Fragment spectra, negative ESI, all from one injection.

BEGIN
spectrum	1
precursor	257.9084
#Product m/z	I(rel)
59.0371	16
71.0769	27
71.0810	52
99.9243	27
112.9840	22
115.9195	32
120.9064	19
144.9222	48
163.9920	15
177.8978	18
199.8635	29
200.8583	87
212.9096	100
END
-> Likely inorganic or metal-containing ion. Confidence 0.80. RT 294 s. Collision energy 21.5.

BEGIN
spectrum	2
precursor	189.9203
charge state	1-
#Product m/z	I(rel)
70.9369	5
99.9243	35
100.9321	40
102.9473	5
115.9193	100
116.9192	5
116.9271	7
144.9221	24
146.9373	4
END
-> Likely inorganic or metal-containing ion. Confidence 0.80. RT 296 s. Collision energy 21.5.

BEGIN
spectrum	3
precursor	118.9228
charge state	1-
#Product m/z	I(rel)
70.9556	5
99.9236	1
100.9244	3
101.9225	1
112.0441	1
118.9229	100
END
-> Likely inorganic or metal-containing ion. Confidence 0.65. RT 297 s. Collision energy 21.5.

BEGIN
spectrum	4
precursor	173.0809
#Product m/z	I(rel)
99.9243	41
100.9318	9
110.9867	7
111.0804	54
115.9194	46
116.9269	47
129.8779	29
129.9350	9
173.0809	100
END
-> Likely inorganic or metal-containing ion. Confidence 0.80. RT 296 s. Collision energy 21.5.

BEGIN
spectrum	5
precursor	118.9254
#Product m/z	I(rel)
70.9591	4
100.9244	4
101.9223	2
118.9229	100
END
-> Likely inorganic or metal-containing ion. Confidence 0.80. RT 296 s. Collision energy 21.5.

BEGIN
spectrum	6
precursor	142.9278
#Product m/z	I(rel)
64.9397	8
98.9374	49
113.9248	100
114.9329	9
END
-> Likely inorganic or metal-containing ion. This scan alone may not settle the call. Confidence 0.78. RT 294 s. Collision energy 21.5.

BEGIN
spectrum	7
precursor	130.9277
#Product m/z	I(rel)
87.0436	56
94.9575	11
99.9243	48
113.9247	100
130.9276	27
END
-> Likely inorganic or metal-containing ion. Confidence 0.80. RT 295 s. Collision energy 21.5.

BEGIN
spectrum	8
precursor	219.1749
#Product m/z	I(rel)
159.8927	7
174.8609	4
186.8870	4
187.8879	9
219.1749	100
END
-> Tentative composition C15H23O-. This scan alone may not settle the call. RT 296 s. Collision energy 21.5.

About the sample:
Sample origin: Solanum lycopersicum
MS platform: Thermo Q Exactive Plus Orbitrap
Strain: Moneymaker
Extract: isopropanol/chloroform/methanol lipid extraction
Material: roots
Method: C30 reversed phase, negative mode
Treatment: control (no waterlogging)
Sample: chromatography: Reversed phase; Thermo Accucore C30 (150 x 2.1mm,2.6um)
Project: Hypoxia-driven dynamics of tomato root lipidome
